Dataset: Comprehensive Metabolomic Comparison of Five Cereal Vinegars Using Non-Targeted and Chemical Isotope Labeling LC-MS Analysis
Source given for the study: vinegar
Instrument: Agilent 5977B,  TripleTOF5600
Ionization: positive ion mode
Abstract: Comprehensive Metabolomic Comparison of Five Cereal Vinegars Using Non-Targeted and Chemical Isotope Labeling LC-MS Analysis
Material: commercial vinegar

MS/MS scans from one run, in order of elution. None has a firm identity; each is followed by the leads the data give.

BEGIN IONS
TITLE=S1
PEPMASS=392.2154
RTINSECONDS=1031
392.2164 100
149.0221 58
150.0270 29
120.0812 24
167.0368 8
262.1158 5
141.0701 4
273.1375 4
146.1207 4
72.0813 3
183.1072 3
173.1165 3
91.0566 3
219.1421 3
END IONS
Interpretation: Low-mass fragments fit 141.0701 C11H9+, 120.0812 C8H10N+, 72.0813 C4H10N+.

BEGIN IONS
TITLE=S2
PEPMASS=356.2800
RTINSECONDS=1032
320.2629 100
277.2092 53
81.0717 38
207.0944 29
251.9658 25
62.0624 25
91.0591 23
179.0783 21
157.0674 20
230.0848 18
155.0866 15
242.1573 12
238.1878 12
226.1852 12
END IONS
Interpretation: Tentative composition C20H38NO4+. A better scan would help confirm this. Much of the strong signal is not assigned to this ion.

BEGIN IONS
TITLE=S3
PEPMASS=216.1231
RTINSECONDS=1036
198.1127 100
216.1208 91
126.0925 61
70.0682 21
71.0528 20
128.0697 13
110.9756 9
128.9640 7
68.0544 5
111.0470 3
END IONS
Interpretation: Ranked ion formulas (unconfirmed): C10H18NO4+ (score 0.93, explains 51%). Top candidate: [M+H]+ of C10H17NO4. If C10H18NO4+: assigned ions: 198.1127 C10H16NO3+, 128.0697 C6H10NO2+, 126.0925 C7H12NO+. Precursor loses H2O to 198.1127.

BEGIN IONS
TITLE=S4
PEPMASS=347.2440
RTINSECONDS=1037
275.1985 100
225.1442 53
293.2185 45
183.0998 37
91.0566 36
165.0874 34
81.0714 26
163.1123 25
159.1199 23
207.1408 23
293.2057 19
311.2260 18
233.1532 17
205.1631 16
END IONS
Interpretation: No confident match or formula.

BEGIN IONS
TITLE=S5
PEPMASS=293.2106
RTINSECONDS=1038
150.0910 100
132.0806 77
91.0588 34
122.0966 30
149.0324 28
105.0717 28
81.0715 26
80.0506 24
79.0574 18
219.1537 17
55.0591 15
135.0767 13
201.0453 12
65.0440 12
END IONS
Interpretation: Low-mass fragments fit 80.0506 C5H6N+.

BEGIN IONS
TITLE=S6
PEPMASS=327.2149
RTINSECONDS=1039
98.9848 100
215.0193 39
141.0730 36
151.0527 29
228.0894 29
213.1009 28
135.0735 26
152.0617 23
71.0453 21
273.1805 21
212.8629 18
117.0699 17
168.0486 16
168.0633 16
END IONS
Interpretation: Low-mass fragments fit 117.0699 C9H9+.

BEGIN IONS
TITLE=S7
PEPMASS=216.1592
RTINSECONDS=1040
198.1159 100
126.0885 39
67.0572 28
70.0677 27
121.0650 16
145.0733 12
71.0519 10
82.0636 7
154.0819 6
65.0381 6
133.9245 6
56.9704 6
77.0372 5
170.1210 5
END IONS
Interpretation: Tentative composition C11H22NO3+. Much of the strong signal is not assigned to this ion.

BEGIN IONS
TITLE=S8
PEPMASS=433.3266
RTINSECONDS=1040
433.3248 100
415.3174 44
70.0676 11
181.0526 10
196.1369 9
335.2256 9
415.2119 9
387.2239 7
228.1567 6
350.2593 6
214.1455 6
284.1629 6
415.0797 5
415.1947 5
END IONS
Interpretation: Likely formula C22H44N2O6 ([M+H]+, ion C22H45N2O6+).

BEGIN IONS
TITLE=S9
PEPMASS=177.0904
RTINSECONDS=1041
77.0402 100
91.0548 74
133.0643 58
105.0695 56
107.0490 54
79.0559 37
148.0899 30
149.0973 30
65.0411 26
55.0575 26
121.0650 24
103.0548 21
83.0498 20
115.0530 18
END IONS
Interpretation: Likely formula C11H12O2 ([M+H]+, ion C11H13O2+). Confidence 0.86.
Fragment ions: 149.0973 C10H13O+ (CO lost) | 133.0643 C9H9O+ (C2H4O lost) | 121.0650 C8H9O+ (C3H4O lost) | 115.0530 C9H7+ (C2H6O2 lost) | 107.0490 C7H7O+ (C4H6O lost) | 105.0695 C8H9+ (C3H4O2 lost) | 103.0548 C8H7+ (C3H6O2 lost) | 91.0548 C7H7+ (C4H6O2 lost) | 83.0498 C5H7O+ (C6H6O lost)

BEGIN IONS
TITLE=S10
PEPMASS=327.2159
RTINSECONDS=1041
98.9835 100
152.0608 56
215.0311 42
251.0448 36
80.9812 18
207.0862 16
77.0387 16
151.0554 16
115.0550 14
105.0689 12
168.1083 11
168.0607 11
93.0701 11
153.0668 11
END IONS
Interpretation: Tentative composition C18H31O5+. The call may need more than this one scan.

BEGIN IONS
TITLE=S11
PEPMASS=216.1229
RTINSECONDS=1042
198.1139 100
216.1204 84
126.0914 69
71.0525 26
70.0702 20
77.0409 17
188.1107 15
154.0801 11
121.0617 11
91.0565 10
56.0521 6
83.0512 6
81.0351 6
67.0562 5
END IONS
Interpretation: Ranked ion formulas (unconfirmed): C10H18NO4+ (score 0.89, explains 31%). Top candidate: [M+H]+ of C10H17NO4. If C10H18NO4+: main product ions: 198.1139 C10H16NO3+, 126.0914 C7H12NO+.

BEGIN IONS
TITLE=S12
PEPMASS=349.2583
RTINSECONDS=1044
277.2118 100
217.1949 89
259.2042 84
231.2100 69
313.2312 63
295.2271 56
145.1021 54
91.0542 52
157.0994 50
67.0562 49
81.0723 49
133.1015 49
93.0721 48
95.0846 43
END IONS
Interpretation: Tentative composition C18H37O6+. The call may need more than this one scan. Confidence 0.68.
Fragment ions: 295.2271 C18H31O3+ (3 H2O lost) | 259.2042 C18H27O+ (H10O5 lost) | 231.2100 C17H27+ | 217.1949 C16H25+ | 145.1021 C11H13+ | 133.1015 C10H13+ | 95.0846 C7H11+ | 91.0542 C7H7+
Possible structures for C18H36O6 [M+H]+ (probability): 9,10,12,13-Tetrahydroxyoctadecanoic acid, CCCCCC(O)C(O)CC(O)C(O)CCCCCCCC(=O)O, p=15% | not listed, p=85%

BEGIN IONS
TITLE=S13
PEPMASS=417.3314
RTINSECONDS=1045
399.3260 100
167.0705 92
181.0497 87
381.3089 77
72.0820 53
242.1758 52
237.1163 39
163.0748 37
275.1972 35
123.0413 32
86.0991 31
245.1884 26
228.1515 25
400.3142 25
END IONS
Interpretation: Precursor loses 2 H2O to 381.3089. Low-mass fragments fit 72.0820 C4H10N+.

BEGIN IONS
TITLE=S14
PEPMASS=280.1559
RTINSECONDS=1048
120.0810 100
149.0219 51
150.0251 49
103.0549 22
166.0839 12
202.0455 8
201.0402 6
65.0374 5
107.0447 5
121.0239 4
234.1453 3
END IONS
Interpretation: Tentative composition C15H22NO4+. A better scan would help confirm this. Confidence 0.78.
Fragment ions: 120.0810 C8H10N+ | 103.0549 C8H7+ | 65.0374 C5H5+

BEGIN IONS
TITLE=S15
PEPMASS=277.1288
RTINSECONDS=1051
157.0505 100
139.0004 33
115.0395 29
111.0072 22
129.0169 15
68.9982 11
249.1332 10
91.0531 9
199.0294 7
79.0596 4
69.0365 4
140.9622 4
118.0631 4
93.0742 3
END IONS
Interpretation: Tentatively Triethyl citrate, CCOC(=O)CC(O)(CC(=O)OCC)C(=O)OCC (C12H20O7, [M+H]+). A better scan would help confirm this. Confidence 0.51.
Fragment ions: 249.1332 C11H21O6+ (CO lost) | 157.0505 C7H9O4+ | 115.0395 C5H7O3+ | 111.0072 C5H3O3+ | 91.0531 C7H7+ | 68.9982 C3HO2+
Possible structures for C12H20O7 [M+H]+ (probability): Triethyl citrate, CCOC(=O)CC(O)(CC(=O)OCC)C(=O)OCC, p=51% | not listed, p=49%

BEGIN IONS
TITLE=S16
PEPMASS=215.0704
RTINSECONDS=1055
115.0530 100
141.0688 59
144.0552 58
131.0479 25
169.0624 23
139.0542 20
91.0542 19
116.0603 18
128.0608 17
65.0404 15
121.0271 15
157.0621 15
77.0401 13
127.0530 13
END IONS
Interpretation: Low-mass fragments fit 91.0542 C7H7+.

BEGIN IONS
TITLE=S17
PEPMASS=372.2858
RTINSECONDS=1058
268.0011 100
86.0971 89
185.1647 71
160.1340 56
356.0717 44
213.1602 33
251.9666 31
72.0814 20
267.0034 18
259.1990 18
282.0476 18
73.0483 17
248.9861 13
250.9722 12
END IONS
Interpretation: Likely formula C19H37N3O4 ([M+H]+, ion C19H38N3O4+).

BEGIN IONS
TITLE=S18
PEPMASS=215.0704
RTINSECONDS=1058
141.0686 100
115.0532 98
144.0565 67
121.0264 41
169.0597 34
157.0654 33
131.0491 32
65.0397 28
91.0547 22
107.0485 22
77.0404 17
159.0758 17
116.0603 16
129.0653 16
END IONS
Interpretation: Low-mass fragments fit 91.0547 C7H7+, 65.0397 C5H5+.

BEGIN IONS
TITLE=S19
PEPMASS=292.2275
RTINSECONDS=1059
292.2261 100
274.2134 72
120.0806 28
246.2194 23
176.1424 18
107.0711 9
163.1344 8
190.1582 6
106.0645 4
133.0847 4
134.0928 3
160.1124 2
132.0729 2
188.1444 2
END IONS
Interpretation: Low-mass fragments fit 120.0806 C8H10N+.

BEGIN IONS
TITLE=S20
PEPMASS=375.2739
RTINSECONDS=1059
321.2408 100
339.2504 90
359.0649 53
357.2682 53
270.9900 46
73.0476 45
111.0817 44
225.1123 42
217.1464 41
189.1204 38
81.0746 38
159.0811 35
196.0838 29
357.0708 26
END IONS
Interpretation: Precursor loses 3 H2O to 321.2408. Low-mass fragments fit 111.0817 C7H11O+.

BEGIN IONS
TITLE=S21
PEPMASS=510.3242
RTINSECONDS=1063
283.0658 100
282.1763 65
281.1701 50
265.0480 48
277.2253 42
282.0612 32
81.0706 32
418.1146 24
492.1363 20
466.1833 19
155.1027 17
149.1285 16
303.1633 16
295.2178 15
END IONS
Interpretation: Tentative composition C28H48NO5S+.

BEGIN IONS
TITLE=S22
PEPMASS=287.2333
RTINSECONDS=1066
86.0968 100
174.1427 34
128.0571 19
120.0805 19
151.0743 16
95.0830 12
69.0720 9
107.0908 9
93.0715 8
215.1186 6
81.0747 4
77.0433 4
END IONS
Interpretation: Low-mass fragments fit 86.0968 C5H12N+.

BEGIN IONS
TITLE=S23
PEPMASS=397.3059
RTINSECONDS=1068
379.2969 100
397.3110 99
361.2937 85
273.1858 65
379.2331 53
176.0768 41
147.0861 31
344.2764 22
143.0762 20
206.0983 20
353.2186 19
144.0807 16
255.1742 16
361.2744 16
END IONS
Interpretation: Tentative composition C22H41N2O4+.

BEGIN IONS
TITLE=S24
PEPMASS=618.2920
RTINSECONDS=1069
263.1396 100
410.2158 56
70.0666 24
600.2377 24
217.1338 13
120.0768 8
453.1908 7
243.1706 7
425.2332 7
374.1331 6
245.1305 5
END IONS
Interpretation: Tentative composition C33H40N5O7+. Confidence 0.79.
Fragment ions: 374.1331 C18H20N3O6+ | 263.1396 C14H19N2O3+ | 243.1706 C12H23N2O3+ | 217.1338 C13H17N2O+ | 120.0768 C3H10N3O2+
Possible structures for C33H39N5O7 [M+H]+ (probability): O=C1CCC(C(=O)N2CCCC2C(=O)NC(Cc2ccccc2)C(=O)N2CCCC2C(=O)NC(Cc2ccccc2)C(=O)O)N1 (in silico), p=11% | not listed, p=89%

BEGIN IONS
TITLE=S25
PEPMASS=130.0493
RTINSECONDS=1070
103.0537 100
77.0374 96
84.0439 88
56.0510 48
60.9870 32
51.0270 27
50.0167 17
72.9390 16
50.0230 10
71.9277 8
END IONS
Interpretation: The ion is C5H8NO3+. May be an in-source fragment. Much of the strong signal is not assigned to this ion.

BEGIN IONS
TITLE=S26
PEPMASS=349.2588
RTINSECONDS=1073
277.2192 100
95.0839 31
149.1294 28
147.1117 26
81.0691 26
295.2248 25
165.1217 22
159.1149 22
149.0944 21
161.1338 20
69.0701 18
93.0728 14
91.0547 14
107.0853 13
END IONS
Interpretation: Tentative composition C18H37O6+. Much of the strong signal is not assigned to this ion.

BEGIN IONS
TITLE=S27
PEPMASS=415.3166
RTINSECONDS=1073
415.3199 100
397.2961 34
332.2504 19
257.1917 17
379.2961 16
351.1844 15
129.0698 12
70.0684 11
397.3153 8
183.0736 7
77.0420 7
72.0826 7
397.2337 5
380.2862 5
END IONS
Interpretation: Precursor loses 2 H2O to 379.2961. Low-mass fragments fit 129.0698 C10H9+.

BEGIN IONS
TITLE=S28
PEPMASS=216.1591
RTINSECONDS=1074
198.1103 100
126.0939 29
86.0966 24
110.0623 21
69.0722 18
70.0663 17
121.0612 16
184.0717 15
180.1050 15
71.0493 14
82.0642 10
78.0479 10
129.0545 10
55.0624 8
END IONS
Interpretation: Likely formula C11H21NO3 ([M+H]+, ion C11H22NO3+). Much of the strong signal is not assigned to this ion.

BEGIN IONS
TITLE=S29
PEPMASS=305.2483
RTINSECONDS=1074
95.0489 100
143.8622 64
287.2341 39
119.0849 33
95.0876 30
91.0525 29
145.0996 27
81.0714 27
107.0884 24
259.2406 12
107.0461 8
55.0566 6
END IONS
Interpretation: Tentative composition C20H33O2+. The call may need more than this one scan.
